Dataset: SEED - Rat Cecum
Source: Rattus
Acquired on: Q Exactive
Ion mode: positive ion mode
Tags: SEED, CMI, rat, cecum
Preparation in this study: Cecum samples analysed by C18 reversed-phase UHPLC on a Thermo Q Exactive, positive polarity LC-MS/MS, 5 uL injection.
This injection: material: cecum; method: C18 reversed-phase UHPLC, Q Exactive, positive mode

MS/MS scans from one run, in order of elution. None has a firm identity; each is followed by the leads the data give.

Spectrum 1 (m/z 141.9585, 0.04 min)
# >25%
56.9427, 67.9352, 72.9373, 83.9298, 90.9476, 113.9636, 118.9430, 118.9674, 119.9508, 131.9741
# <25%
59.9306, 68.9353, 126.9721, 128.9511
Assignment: Reads as inorganic or metal-containing ion.

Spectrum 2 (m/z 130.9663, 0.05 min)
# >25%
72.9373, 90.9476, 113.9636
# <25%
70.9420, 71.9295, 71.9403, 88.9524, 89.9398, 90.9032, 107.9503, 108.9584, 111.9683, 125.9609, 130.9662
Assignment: Reads as inorganic or metal-containing ion.

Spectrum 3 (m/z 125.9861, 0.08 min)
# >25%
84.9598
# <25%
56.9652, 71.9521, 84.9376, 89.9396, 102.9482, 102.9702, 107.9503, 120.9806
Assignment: Reads as inorganic or metal-containing ion.

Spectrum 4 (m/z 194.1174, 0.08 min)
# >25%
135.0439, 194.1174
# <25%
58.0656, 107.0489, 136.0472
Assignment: Tentatively (4-carboxyphenyl)methyl-trimethylazanium, C[N+](C)(C)Cc1ccc(C(=O)O)cc1 (C11H16NO2, [M]+).
Fragment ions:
  58.0656: C3H8N+
  135.0439: C8H7O2+ (loss of C3H9N)
  194.1174: precursor
Structure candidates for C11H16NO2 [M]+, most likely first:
  (4-carboxyphenyl)methyl-trimethylazanium, C[N+](C)(C)Cc1ccc(C(=O)O)cc1, p=58%
  (3-carboxyphenyl)methyl-trimethylazanium, C[N+](C)(C)Cc1cccc(C(=O)O)c1, p=6%
  other, p=36%

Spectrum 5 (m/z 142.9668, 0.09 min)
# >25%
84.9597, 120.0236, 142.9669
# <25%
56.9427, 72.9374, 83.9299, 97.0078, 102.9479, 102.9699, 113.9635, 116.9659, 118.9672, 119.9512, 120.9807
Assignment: Reads as inorganic or metal-containing ion.

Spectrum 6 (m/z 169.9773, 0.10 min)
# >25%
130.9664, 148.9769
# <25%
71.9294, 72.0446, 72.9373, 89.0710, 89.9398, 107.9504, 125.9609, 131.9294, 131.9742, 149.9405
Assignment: Reads as inorganic or metal-containing ion.

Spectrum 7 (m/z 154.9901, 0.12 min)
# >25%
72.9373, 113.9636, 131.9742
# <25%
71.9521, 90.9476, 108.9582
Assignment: Reads as inorganic or metal-containing ion.

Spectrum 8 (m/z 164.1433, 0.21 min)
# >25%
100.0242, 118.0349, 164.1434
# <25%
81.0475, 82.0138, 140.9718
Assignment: Best ion formula, uncertain: C11H18N+. This scan alone may not settle the call. Much of the strong signal is not assigned to this ion.

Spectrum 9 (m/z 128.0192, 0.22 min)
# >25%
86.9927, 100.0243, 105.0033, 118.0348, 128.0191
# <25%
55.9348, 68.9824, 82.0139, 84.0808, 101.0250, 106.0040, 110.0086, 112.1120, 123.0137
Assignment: Probably not a sample metabolite as such: magnesium adduct ion, MgC3H6NO3+.

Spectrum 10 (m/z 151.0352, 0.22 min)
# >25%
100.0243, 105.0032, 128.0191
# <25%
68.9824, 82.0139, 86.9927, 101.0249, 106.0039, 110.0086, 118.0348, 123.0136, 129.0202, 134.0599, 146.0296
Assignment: Probably not a sample metabolite as such: magnesium adduct ion, MgC5H7N2O2+.

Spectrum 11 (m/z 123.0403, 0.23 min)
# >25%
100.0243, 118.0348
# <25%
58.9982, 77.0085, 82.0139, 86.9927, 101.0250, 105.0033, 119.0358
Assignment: Probably not a sample metabolite as such: magnesium adduct ion, MgC4H7N2O+.

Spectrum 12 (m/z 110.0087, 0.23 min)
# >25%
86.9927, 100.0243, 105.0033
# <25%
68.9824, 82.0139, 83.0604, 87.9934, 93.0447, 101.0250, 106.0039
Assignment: Probably not a sample metabolite as such: magnesium adduct ion, MgC3H4NO2+.

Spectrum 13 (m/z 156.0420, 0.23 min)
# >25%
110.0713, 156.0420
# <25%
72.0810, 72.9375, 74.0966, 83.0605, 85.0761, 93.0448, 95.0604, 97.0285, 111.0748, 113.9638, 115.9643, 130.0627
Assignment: Reads as inorganic or metal-containing ion. This scan alone may not settle the call.

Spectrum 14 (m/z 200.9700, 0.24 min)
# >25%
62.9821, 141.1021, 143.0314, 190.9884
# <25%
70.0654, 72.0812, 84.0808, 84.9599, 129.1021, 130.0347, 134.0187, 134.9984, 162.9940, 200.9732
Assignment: Unknown.

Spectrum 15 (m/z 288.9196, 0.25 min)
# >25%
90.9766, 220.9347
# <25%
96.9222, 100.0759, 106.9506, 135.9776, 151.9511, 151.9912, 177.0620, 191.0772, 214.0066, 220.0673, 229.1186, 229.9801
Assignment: Reads as inorganic or metal-containing ion.

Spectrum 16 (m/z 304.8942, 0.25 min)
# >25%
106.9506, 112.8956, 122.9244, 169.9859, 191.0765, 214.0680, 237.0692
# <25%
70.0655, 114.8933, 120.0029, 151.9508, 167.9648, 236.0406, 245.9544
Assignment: Reads as inorganic or metal-containing ion.

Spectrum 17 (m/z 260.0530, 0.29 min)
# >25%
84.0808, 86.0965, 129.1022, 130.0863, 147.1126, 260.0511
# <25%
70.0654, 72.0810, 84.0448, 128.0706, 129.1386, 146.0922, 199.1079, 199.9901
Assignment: Small ions: 84.0448 C4H6NO+, 72.0810 C4H10N+, 70.0654 C4H8N+. Possible markers: 84.0448 (glutamate or glutamine fragment), 70.0654 (proline immonium).

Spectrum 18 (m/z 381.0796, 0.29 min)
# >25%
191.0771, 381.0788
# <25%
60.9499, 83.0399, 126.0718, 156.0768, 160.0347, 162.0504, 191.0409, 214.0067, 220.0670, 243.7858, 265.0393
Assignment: Reads as inorganic or metal-containing ion. This scan alone may not settle the call.

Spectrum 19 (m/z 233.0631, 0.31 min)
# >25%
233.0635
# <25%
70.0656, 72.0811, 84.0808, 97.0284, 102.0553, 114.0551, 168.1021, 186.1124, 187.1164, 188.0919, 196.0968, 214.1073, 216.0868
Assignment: Small ions: 114.0551 C5H8NO2+, 102.0553 C4H8NO2+, 97.0284 C5H5O2+, 70.0656 C4H8N+. Possible markers: 70.0656 (proline immonium).

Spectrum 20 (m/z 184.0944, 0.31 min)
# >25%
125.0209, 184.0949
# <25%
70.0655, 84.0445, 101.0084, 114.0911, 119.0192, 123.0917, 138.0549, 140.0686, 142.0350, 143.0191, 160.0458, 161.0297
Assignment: Tentatively Carnitine, C[N+](C)(C)CC(O)CC(=O)O (C7H15NO3, [M+Na]+).
Fragment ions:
  114.0911: C6H12NO+ (loss of CH3NaO2)
  125.0209: C4H6NaO3+ (loss of C3H9N)
  140.0686: C5H11NNaO2+ (loss of C2H4O)
  184.0949: precursor
Structure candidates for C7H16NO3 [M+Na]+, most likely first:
  Carnitine, C[N+](C)(C)CC(O)CC(=O)O, p=66%
  other, p=34%

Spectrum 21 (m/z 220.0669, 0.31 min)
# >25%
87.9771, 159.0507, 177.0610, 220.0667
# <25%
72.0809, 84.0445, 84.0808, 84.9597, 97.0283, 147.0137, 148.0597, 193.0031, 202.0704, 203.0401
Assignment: Precursor loses NH3 to 203.0401, HNCO to 177.0610.

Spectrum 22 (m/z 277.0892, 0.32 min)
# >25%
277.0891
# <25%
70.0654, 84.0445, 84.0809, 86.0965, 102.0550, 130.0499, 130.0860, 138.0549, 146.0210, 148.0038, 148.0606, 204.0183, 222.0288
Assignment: Small ions: 148.0606 C5H10NO4+, 138.0549 C7H8NO2+, 130.0860 C6H12NO2+, 130.0499 C5H8NO3+, 102.0550 C4H8NO2+, 86.0965 C5H12N+, 84.0809 C5H10N+, 84.0445 C4H6NO+, 70.0654 C4H8N+. Possible markers: 84.0809 (lysine or pipecolate immonium), 84.0445 (glutamate or glutamine fragment).

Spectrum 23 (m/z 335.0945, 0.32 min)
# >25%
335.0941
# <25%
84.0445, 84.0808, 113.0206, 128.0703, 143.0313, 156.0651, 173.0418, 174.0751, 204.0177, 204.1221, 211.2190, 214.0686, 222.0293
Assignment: Precursor loses C6H10O5 to 173.0418. Small ions: 128.0703 C6H10NO2+, 84.0808 C5H10N+, 84.0445 C4H6NO+. Possible markers: 84.0808 (lysine or pipecolate immonium), 84.0445 (glutamate or glutamine fragment).

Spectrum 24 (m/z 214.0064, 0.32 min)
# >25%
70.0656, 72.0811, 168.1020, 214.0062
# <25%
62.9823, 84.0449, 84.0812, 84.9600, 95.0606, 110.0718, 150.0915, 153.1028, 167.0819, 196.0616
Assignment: Unknown.

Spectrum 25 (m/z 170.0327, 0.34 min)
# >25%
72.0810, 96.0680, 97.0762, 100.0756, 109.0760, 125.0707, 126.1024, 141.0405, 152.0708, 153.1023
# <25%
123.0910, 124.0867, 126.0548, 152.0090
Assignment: Best ion formula, uncertain: C4H9KN3O2+. Another ion of the same compound would help confirm this. Much of the strong signal is not assigned to this ion.

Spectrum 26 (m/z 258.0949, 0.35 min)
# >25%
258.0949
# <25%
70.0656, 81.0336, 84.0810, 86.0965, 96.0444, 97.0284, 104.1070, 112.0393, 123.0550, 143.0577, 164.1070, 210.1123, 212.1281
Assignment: Tentatively Methyl 2-acetamido-2-deoxy-glucopyranoside, COC1OC(CO)C(O)C(O)C1NC(C)=O or a related isomer (C9H17NO6, [M+Na]+). Another ion of the same compound would help confirm this.
Fragment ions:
  70.0656: C4H8N+
  81.0336: C5H5O+
  84.0810: C5H10N+
  86.0965: C5H12N+
  96.0444: C5H6NO+
  97.0284: C5H5O2+
  104.1070: C5H14NO+
  112.0393: C5H6NO2+
  258.0949: precursor

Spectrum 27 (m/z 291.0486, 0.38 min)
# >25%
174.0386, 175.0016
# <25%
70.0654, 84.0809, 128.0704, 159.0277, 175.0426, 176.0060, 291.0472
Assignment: Tentative formulas, best first: C8H12N4O6P+, score 0.24.

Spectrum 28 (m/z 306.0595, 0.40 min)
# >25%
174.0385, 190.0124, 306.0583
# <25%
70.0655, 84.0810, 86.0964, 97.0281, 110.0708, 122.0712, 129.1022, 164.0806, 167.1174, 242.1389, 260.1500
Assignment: Best ion formula, uncertain: C10H13KN5O4+. Another ion of the same compound would help confirm this.
Fragment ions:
  70.0655: C4H8N+
  84.0810: C5H10N+
  97.0281: C5H5O2+
  110.0708: C5H8N3+
  122.0712: C6H8N3+
  190.0124: C5H5KN5O+
  306.0583: precursor

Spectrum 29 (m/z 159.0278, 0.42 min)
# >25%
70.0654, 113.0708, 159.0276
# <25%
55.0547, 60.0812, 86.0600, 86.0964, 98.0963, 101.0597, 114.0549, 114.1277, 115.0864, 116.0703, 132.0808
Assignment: Composition C5H4N4NaO+; not identified further. Possibly formed in the source. Much of the strong signal is not assigned to this ion.
